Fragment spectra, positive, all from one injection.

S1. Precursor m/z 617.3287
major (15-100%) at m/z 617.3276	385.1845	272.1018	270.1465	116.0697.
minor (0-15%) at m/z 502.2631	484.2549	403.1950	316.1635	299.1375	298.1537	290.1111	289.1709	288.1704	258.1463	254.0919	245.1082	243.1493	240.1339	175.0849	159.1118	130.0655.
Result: Low-mass fragments fit 130.0655 C9H8N+, 116.0697 C5H10NO2+. Commonly read as 130.0655 (indole methylene), though other structures fit. RT 3.6 min.

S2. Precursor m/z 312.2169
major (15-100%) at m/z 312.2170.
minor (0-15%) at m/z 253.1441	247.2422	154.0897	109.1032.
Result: Tentative composition C17H30NO4+. RT 3.7 min.

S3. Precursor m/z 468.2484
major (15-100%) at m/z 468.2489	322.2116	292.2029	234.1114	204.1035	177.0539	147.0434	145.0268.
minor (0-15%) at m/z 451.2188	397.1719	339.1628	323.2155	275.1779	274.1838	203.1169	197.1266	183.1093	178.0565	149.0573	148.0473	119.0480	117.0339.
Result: Tentatively COc1cc(C=CC(=O)NCCCCN(CCCN)C(=O)C=Cc2ccc(O)cc2)ccc1O or a related isomer (C26H33N3O5, [M+H]+). Likely class: Cinnamic acids and derivatives. RT 3.7 min.
Fragment ions: 117.0339 = C8H5O+; 119.0480 = C8H7O+; 147.0434 = C9H7O2+; 149.0573 = C7H7N3O+•; 177.0539 = C10H9O3+; 203.1169 = C12H15N2O+; 234.1114 = C13H16NO3+; 275.1779 = C21H23+; 322.2116 = C17H28N3O3+; 339.1628 = C24H21NO+•; 451.2188 = C26H31N2O5+; 468.2489 = precursor
Chance of each structure for C26H33N3O5 [M+H]+: COc1cc(C=CC(=O)NCCCCN(CCCN)C(=O)C=Cc2ccc(O)cc2)ccc1O, p=0.12; COc1cc(C=CC(=O)NCCCCNCCCNC(=O)C=Cc2ccc(O)cc2)ccc1O, p=0.11; COc1cc(C=CC(=O)N(CCCCN)CCCNC(=O)C=Cc2ccc(O)cc2)ccc1O, p=0.10; COc1cc(C=CC(=O)NCCCNCCCCNC(=O)C=Cc2ccc(O)cc2)ccc1O, p=0.05; other, p=0.62

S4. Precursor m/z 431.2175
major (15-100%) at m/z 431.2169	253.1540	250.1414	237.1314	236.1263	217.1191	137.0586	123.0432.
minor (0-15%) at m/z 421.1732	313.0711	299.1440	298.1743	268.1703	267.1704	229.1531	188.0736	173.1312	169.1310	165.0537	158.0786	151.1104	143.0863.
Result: Tentative composition C23H31N2O6+. RT 3.8 min.
Fragment ions: 123.0432 = C7H7O2+; 137.0586 = C8H9O2+; 143.0863 = C11H11+; 151.1104 = C10H15O+; 165.0537 = C9H9O3+; 173.1312 = C13H17+; 217.1191 = C9H17N2O4+; 229.1531 = C11H21N2O3+; 236.1263 = C13H18NO3+; 237.1314 = C10H21O6+; 253.1540 = C13H21N2O3+; 267.1704 = C14H23N2O3+; 268.1703 = C18H22NO+; 299.1440 = C22H19O+; 431.2169 = precursor

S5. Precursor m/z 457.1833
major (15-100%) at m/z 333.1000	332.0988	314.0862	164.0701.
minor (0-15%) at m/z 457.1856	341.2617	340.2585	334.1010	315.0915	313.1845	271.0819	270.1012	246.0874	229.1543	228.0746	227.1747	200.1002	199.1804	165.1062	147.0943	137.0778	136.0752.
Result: No confident match or formula. RT 3.8 min.

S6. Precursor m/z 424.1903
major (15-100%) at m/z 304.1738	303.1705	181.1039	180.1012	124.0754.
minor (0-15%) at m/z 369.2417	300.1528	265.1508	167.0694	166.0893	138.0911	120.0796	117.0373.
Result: Formula candidates: C20H30N3O5S+, score 0.22. RT 3.9 min.

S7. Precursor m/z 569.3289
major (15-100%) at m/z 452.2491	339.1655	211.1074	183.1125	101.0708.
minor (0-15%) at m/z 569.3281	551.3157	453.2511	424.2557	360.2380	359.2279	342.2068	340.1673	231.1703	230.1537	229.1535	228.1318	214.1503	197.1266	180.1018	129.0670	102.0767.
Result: Formula candidates: C26H45N6O8+, score 0.24. Precursor loses H2O to 551.3157. Low-mass fragments fit 101.0708 C4H9N2O+. RT 3.9 min.

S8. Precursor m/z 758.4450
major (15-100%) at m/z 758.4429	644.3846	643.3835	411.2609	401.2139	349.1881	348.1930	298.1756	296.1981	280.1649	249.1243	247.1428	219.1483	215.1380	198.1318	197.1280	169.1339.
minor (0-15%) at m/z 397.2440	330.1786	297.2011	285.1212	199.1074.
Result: Low-mass fragments fit 169.1339 C9H17N2O+. RT 3.9 min.

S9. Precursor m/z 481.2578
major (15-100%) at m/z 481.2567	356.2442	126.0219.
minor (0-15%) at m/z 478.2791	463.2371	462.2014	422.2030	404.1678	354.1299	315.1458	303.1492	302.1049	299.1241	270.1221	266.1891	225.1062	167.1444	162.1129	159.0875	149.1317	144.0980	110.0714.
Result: Low-mass fragments fit 162.1129 C7H16NO3+, 149.1317 C11H17+. RT 3.9 min.

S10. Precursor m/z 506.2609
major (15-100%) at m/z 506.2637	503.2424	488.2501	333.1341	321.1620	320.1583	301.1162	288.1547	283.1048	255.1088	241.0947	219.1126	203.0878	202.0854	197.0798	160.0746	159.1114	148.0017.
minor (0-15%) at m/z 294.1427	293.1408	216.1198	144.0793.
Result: Precursor loses H2O to 488.2501. RT 3.9 min.

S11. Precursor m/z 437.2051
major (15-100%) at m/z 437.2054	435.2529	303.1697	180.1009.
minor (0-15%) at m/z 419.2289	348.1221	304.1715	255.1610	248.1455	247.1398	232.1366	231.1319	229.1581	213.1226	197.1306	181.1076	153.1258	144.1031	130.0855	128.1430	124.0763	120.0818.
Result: Ion C23H30N2NaO5+, likely [M+Na]+ of C23H30N2O5; structure open. Likely class: Phenols. Another ion of the same compound would help confirm this. RT 4.0 min.
Fragment ions: 124.0763 = C7H10NO+; 128.1430 = C8H18N+; 130.0855 = C6H12NO2+; 180.1009 = C10H14NO2+; 181.1076 = C7H17O5+; 213.1226 = C10H17N2O3+; 229.1581 = C16H21O+; 247.1398 = C12H20N2NaO2+; 437.2054 = precursor

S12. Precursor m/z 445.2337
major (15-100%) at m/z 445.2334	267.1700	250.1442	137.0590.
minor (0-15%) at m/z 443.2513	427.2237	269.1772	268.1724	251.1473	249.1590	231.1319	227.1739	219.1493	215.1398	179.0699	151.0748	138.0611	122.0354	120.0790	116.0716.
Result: [M+H]+ of C24H32N2O6; best candidate, uncertain: JBIR-94, COc1cc(CCC(=O)NCCCCNC(=O)CCc2ccc(O)c(OC)c2)ccc1O. Likely class: Phenols. RT 4.0 min.
Fragment ions: 137.0590 = C8H9O2+; 179.0699 = C10H11O3+; 249.1590 = C14H21N2O2+; 250.1442 = C14H20NO3+; 267.1700 = C14H23N2O3+; 427.2237 = C24H31N2O5+; 445.2334 = precursor
Chance of each structure for C24H32N2O6 [M+H]+: JBIR-94, COc1cc(CCC(=O)NCCCCNC(=O)CCc2ccc(O)c(OC)c2)ccc1O, p=0.59; COc1ccc(CCC(=O)NCCCCNC(=O)CCc2ccc(OC)c(O)c2)cc1O (in silico), p=0.03; other, p=0.38

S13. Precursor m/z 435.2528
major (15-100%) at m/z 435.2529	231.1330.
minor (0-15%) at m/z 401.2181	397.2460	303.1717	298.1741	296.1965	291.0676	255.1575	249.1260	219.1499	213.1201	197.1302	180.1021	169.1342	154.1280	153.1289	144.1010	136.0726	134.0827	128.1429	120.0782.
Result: Low-mass fragments fit 169.1342 C9H17N2O+, 128.1429 C8H18N+. RT 4.0 min.

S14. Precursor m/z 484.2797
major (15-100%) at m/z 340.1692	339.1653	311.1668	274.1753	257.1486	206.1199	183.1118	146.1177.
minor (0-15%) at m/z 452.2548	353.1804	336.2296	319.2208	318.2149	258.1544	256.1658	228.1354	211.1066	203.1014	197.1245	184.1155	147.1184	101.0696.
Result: Precursor loses CH4O to 452.2548. Low-mass fragments fit 146.1177 C7H16NO2+. RT 4.0 min.

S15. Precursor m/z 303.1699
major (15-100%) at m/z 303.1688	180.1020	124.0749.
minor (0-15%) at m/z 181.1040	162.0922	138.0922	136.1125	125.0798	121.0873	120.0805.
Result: Tentative composition C17H23N2O3+. RT 4.1 min.
Fragment ions: 120.0805 = C8H10N+; 124.0749 = C7H10NO+; 136.1125 = C9H14N+; 180.1020 = C10H14NO2+; 303.1688 = precursor

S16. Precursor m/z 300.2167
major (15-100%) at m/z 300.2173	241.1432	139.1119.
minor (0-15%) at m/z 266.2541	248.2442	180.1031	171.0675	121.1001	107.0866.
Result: Tentative composition C16H30NO4+. Likely class: Fatty Acyls. RT 4.3 min.
Fragment ions: 121.1001 = C9H13+; 139.1119 = C9H15O+; 241.1432 = C13H21O4+; 300.2173 = precursor

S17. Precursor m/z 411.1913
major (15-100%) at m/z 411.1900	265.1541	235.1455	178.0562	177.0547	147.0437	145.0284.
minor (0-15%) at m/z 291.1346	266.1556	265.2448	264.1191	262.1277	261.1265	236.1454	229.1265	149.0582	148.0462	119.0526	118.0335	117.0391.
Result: [M+H]+ of C23H26N2O5; best candidate, uncertain: COc1cc(C=CC(=O)NCCCCNC(=O)C=Cc2ccc(O)cc2)ccc1O. Likely class: Cinnamic acids and derivatives. This scan alone may not settle the call. RT 4.3 min.
Fragment ions: 145.0284 = C9H5O2+; 147.0437 = C9H7O2+; 177.0547 = C10H9O3+; 261.1265 = C19H17O+; 265.1541 = C14H21N2O3+; 291.1346 = C15H19N2O4+; 411.1900 = precursor
Chance of each structure for C23H26N2O5 [M+H]+: COc1cc(C=CC(=O)NCCCCNC(=O)C=Cc2ccc(O)cc2)ccc1O, p=0.69; Coumaroyl feruloylputrescine, COc1cc(C=CC(=O)N(CCCCN)C(=O)C=Cc2ccc(O)cc2)ccc1O, p=0.04; other, p=0.27

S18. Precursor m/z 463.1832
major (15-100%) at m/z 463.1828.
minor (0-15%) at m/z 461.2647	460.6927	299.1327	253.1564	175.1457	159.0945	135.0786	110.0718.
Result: The ion is C24H28N2NaO6+. Another ion of the same compound would help confirm this. RT 4.3 min.
Fragment ions: 135.0786 = C7H12NaO+; 253.1564 = C16H22NaO+; 463.1828 = precursor

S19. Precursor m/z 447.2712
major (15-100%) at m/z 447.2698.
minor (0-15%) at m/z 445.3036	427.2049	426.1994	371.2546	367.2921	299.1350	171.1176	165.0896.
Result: Ion C24H40NaO6+, likely [M+Na]+ of C24H40O6; structure open. RT 4.4 min.

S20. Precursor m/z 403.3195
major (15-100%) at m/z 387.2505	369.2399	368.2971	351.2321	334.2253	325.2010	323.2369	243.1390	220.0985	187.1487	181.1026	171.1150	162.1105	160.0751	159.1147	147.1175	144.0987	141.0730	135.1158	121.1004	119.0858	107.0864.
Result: Low-mass fragments fit 147.1175 C11H15+, 135.1158 C10H15+, 121.1004 C9H13+, 119.0858 C9H11+. RT 4.8 min.

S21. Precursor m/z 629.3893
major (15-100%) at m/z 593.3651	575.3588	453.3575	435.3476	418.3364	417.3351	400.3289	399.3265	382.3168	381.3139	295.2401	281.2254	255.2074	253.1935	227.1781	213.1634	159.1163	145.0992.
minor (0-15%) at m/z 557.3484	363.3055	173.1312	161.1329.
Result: Ion C33H57O11+, likely [M+H]+ of C33H56O11; structure open. Likely class: Steroids and steroid derivatives. RT 4.8 min.
Fragment ions: 159.1163 = C12H15+; 161.1329 = C12H17+; 173.1312 = C13H17+; 213.1634 = C16H21+; 227.1781 = C17H23+; 253.1935 = C19H25+; 281.2254 = C21H29+; 295.2401 = C22H31+; 399.3265 = C27H43O2+; 417.3351 = C27H45O3+; 435.3476 = C27H47O4+; 453.3575 = C27H49O5+; 557.3484 = C33H49O7+; 575.3588 = C33H51O8+; 593.3651 = C33H53O9+

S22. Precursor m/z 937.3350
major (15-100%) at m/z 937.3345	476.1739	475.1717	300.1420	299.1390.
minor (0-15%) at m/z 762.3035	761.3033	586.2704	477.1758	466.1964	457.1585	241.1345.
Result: Tentatively Bilirubin diglucuronide, C=CC1=C(C)C(=Cc2[nH]c(Cc3[nH]c(C=C4NC(=O)C(C)=C4C=C)c(C)c3CCC(=O)OC3OC(C(=O)O)C(O)C(O)C3O)c(CCC(=O)OC3OC(C(=O)O)C(O)C(O)C3O)c2C)NC1=O or a related isomer (C45H52N4O18, [M+H]+). Likely class: Tetrapyrroles and derivatives. RT 4.8 min.
Fragment ions: 241.1345 = C15H17N2O+; 299.1390 = C17H19N2O3+; 466.1964 = C25H28N3O6+; 937.3345 = precursor
Chance of each structure for C45H52N4O18 [M+H]+: Bilirubin diglucuronide, C=CC1=C(C)C(=Cc2[nH]c(Cc3[nH]c(C=C4NC(=O)C(C)=C4C=C)c(C)c3CCC(=O)OC3OC(C(=O)O)C(O)C(O)C3O)c(CCC(=O)OC3OC(C(=O)O)C(O)C(O)C3O)c2C)NC1=O, p=0.30; C=CC1=C(C)C(OC(=O)C2OC(O)C(O)C(O)C2O)=NC1=Cc1[nH]c(Cc2[nH]c(C=C3N=C(OC(=O)C4OC(O)C(O)C(O)C4O)C(C=C)=C3C)c(C)c2CCC(=O)O)c(CCC(=O)O)c1C, p=0.04; other, p=0.66

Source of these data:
Organism: Homo sapiens
Instrument: maXis
Study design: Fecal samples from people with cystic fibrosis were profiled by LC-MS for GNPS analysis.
Material: feces
Clinical group: cystic fibrosis
Data set: CF Fecal study
Tags: cystic fibrosis, fecal
Repository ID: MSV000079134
